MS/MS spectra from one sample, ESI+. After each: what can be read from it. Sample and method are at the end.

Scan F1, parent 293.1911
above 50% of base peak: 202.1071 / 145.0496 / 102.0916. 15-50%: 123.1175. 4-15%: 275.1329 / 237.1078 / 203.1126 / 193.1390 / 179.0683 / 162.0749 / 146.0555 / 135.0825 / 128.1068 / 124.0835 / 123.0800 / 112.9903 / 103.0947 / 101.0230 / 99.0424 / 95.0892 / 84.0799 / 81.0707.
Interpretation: By mass alone: 123.1175 C9H15+, 84.0799 C5H10N+, 81.0707 C6H9+. No formula scored well. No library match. RT 3.2 min.

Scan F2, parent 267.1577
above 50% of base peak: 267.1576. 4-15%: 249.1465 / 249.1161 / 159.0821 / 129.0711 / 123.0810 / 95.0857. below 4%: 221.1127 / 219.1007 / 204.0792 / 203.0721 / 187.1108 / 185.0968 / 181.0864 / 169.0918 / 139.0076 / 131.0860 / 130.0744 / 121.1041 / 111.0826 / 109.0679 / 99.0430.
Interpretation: Tentative composition C15H23O4+. (p = 0.53). RT 3.8 min.
Peak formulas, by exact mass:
95.0857 = C7H11+
99.0430 = C5H7O2+
129.0711 = C10H9+
131.0860 = C10H11+
185.0968 = C13H13O+ loss of C2H10O3
187.1108 = C13H15O+ loss of C2H8O3
219.1007 = C13H15O3+ loss of C2H8O
249.1465 = C15H21O3+ loss of H2O
267.1576 = C15H23O4+ precursor
Chance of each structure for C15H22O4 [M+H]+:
Sambucinol, CC1=CC23OC4C(O)CC(C)(C4(CO)O2)C3(C)CC1, p=0.14
Leptospermone, CC(C)CC(=O)C1C(=O)C(C)(C)C(=O)C(C)(C)C1=O, p=0.04
something else, p=0.82

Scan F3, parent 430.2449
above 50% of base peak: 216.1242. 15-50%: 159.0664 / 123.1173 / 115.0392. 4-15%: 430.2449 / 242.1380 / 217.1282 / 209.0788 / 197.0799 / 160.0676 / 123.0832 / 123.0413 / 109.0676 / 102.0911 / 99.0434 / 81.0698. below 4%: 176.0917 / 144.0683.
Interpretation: [M+H]+ of C21H35NO8, probably COC(=O)CCC(=O)OCCN1C(C)(C)CC(OC(=O)CCC(=O)OC)CC1(C)C. Likely class: Carboxylic acids and derivatives. (p = 0.77). RT 3.9 min.
Peak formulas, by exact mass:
81.0698 = C6H9+
99.0434 = C5H7O2+
102.0911 = C5H12NO+
115.0392 = C5H7O3+ from *C(=O)CCC(=O)OC
123.1173 = C9H15+
159.0664 = C7H11O4+ from *CCOC(=O)CCC(=O)OC
216.1242 = C10H18NO4+
242.1380 = C12H20NO4+
430.2449 = C21H36NO8+ precursor
Chance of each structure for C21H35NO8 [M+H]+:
COC(=O)CCC(=O)OCCN1C(C)(C)CC(OC(=O)CCC(=O)OC)CC1(C)C, p=0.77
something else, p=0.23

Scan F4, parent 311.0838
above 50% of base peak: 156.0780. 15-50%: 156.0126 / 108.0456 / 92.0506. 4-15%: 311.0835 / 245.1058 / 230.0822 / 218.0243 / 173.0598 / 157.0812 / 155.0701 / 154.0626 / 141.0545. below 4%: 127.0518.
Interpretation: [M+H]+ of C12H14N4O4S; best candidate, uncertain: Sulfadimethoxine, COc1cc(NS(=O)(=O)c2ccc(N)cc2)nc(OC)n1. Likely class: Benzene and substituted derivatives. A better scan would help confirm this. (p = 0.67). RT 4.4 min.
Peak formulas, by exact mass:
92.0506 = C6H6N+
108.0456 = C6H6NO+
141.0545 = C7H9O3+
155.0701 = C8H11O3+
156.0126 = C6H6NO2S+
218.0243 = C6H8N3O4S+ loss of C6H7N
245.1058 = C12H13N4O2+ loss of H2O2S
311.0835 = C12H15N4O4S+ precursor
Chance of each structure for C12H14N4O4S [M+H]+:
Sulfadimethoxine, COc1cc(NS(=O)(=O)c2ccc(N)cc2)nc(OC)n1, p=0.67
sulphamoprine, COc1cc(OC)nc(NS(=O)(=O)c2ccc(N)cc2)n1, p=0.08
Sulfadoxine, COc1ncnc(NS(=O)(=O)c2ccc(N)cc2)c1OC, p=0.04
something else, p=0.21

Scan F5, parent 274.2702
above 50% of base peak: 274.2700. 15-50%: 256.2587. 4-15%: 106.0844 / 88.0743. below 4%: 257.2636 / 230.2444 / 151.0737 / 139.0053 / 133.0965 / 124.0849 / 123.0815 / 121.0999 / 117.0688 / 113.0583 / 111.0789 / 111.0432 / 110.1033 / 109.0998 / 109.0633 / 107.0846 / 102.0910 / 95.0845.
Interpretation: Losses from the precursor: H2O to 256.2587. By mass alone: 88.0743 C4H10NO+. No formula scored well. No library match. RT 5.8 min.

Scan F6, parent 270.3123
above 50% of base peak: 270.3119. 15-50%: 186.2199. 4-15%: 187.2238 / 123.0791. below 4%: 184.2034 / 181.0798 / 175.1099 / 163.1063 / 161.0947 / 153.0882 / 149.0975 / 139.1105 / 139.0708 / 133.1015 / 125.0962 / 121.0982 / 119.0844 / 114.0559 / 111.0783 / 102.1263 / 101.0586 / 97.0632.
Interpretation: By mass alone: 102.1263 C6H16N+. No formula scored well. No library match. RT 6.7 min.

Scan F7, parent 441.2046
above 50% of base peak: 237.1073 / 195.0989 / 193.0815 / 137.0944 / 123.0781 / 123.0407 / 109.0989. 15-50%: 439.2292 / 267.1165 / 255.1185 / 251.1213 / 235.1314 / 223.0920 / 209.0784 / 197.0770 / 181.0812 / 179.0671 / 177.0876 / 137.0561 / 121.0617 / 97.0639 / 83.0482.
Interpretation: No formula scored well. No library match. RT 7.8 min.

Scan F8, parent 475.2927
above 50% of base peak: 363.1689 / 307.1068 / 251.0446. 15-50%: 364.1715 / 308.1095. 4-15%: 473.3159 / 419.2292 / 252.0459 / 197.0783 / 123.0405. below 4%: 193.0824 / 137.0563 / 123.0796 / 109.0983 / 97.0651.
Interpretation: [M+H]+ of C28H43O4P; best candidate, uncertain: bis(2,4-ditert-butylphenyl) hydrogen phosphate, CC(C)(C)c1ccc(OP(=O)(O)Oc2ccc(C(C)(C)C)cc2C(C)(C)C)c(C(C)(C)C)c1. Likely class: Organic phosphoric acids and derivatives. (p = 0.55). RT 8.3 min.
Peak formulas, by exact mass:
251.0446 = C12H12O4P+
307.1068 = C16H20O4P+
363.1689 = C20H28O4P+
Chance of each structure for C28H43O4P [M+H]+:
bis(2,4-ditert-butylphenyl) hydrogen phosphate, CC(C)(C)c1ccc(OP(=O)(O)Oc2ccc(C(C)(C)C)cc2C(C)(C)C)c(C(C)(C)C)c1, p=0.55
something else, p=0.45

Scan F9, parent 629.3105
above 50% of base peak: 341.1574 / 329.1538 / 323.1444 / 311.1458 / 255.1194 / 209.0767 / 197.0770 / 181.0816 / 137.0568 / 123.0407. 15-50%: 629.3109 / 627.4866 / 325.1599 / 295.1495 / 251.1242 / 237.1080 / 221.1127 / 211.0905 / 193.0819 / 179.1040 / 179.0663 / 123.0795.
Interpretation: No formula scored well. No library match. RT 9.7 min.

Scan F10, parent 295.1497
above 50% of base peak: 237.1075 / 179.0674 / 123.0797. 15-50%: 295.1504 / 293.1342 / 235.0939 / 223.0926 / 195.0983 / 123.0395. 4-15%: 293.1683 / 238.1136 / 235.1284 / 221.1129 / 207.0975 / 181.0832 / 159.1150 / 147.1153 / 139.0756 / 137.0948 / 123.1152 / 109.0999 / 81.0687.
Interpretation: No formula scored well. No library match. RT 9.8 min.

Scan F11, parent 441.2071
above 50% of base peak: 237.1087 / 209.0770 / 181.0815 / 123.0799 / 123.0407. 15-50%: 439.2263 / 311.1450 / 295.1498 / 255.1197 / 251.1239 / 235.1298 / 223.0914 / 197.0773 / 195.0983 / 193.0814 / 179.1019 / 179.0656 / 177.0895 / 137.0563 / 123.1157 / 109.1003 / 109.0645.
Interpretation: Tentative composition C20H34NaO9+. A better scan would help confirm this. (p = 0.80). RT 9.9 min.
Peak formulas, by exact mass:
109.0645 = C7H9O+
251.1239 = C12H20NaO4+
311.1450 = C14H24NaO6+

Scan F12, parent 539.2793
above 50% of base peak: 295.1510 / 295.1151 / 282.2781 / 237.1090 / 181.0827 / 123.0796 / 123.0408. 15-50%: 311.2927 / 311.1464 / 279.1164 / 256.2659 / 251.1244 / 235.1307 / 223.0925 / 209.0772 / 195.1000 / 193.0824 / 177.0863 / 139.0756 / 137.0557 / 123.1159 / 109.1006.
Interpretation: Tentative composition C24H39N6O8+. The call may need more than this one scan. (p = 0.57). RT 10.0 min.
Peak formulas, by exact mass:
109.1006 = C8H13+
123.1159 = C9H15+
139.0756 = C8H11O2+
256.2659 = C16H34NO+
282.2781 = C18H36NO+
Chance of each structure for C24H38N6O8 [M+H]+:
CC(C)C(NC(=O)C1CCCN1C(=O)CNC(=O)C1CC(O)CN1C(=O)C1CCCN1C(=O)CN)C(=O)O (in silico), p=0.11
something else, p=0.89

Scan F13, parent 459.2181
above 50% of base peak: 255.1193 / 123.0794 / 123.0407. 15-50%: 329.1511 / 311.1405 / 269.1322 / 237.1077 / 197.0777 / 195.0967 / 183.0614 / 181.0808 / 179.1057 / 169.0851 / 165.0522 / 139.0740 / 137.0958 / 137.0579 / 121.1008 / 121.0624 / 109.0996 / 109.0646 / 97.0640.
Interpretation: Tentative composition C20H36NaO10+. Another ion of the same compound would help confirm this. (p = 0.70). RT 10.1 min.
Peak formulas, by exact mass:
109.0646 = C7H9O+
137.0958 = C9H13O+
165.0522 = C7H10NaO3+

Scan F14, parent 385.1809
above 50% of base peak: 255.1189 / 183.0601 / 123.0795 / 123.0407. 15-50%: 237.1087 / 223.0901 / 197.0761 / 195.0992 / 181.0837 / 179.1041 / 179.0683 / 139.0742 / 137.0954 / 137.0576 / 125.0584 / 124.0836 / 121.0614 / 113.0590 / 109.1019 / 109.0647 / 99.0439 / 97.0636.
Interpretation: By mass alone: 109.1019 C8H13+. No formula scored well. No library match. RT 10.2 min.

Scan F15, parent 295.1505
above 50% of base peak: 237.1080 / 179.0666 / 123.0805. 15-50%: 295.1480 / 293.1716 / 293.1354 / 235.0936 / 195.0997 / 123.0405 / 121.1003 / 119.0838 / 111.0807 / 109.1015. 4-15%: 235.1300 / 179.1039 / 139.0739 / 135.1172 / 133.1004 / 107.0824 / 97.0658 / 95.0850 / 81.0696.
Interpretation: Tentative composition C14H24NaO5+. Possibly formed in the source. (p = 0.55). RT 10.3 min.
Peak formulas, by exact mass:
81.0696 = C6H9+
95.0850 = C7H11+
97.0658 = C6H9O+
109.1015 = C8H13+
111.0807 = C7H11O+
135.1172 = C10H15+
179.1039 = C9H16NaO2+
235.0936 = C11H16NaO4+ loss of C3H8O

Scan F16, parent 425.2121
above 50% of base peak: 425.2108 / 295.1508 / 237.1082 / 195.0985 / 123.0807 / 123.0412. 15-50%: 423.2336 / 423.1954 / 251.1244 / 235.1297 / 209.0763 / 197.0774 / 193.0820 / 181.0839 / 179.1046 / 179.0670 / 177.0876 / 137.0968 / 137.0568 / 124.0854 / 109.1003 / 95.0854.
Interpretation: Likely formula C20H34O8 ([M+Na]+, ion C20H34NaO8+). A better scan would help confirm this. (p = 0.86). RT 10.3 min.
Peak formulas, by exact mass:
95.0854 = C7H11+
137.0968 = C9H13O+
179.1046 = C9H16NaO2+
251.1244 = C12H20NaO4+
425.2108 = C20H34NaO8+ precursor

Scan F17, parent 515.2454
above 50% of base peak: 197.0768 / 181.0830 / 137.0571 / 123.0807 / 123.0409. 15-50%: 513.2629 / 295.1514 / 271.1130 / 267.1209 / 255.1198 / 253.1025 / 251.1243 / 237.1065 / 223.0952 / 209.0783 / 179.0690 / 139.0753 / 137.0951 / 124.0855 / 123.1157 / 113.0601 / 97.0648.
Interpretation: Tentative composition C21H35N6O9+. The call may need more than this one scan. (p = 0.61). RT 10.4 min.
Peak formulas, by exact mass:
97.0648 = C6H9O+
113.0601 = C6H9O2+
123.1157 = C9H15+
137.0951 = C9H13O+
139.0753 = C8H11O2+

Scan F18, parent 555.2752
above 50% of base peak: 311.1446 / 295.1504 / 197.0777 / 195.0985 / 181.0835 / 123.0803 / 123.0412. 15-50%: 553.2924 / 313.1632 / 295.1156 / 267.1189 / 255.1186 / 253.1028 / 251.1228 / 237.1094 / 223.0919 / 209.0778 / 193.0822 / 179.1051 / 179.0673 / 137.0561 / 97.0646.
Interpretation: No formula scored well. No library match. RT 10.4 min.

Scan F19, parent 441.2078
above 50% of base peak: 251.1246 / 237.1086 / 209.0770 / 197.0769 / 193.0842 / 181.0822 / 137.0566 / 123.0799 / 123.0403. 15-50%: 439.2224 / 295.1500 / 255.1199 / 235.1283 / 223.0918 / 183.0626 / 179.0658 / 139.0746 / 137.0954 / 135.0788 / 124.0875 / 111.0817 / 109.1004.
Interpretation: Likely formula C20H34O9 ([M+Na]+, ion C20H34NaO9+). A better scan would help confirm this. (p = 0.79). RT 10.4 min.
Peak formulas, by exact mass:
111.0817 = C7H11O+
137.0954 = C9H13O+
251.1246 = C12H20NaO4+

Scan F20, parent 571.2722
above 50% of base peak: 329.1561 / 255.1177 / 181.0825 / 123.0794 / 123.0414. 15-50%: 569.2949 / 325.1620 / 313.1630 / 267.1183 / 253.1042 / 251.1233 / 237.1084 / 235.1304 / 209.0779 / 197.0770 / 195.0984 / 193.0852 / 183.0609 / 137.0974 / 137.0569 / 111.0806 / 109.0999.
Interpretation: By mass alone: 137.0974 C9H13O+. Tentative formulas, best first: C26H44NaO12+ (score 0.12, explains 96%). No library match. RT 10.5 min.

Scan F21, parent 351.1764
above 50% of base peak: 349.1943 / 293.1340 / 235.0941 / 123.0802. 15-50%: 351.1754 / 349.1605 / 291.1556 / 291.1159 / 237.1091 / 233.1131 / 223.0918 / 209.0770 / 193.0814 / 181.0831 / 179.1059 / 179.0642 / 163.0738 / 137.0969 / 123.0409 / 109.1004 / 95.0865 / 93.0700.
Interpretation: Likely formula C17H28O6 ([M+Na]+, ion C17H28NaO6+). (p = 0.80). RT 10.5 min.
Peak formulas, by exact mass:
93.0700 = C7H9+
95.0865 = C7H11+
137.0969 = C9H13O+
233.1131 = C12H18NaO3+
235.0941 = C11H16NaO4+
291.1556 = C15H24NaO4+ loss of C2H4O2
293.1340 = C14H22NaO5+ loss of C3H6O
351.1754 = C17H28NaO6+ precursor

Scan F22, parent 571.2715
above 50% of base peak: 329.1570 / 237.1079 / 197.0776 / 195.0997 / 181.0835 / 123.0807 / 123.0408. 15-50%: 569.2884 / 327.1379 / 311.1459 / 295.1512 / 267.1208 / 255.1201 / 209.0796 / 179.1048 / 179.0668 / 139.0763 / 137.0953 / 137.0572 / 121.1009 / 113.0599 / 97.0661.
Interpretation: By mass alone: 97.0661 C6H9O+. Tentative formulas, best first: C26H44NaO12+ (score 0.11, explains 96%). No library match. RT 10.7 min.

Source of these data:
MS platform: maXis
Run type: blank
Method: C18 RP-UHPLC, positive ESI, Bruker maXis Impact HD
Project: feeding study
MassIVE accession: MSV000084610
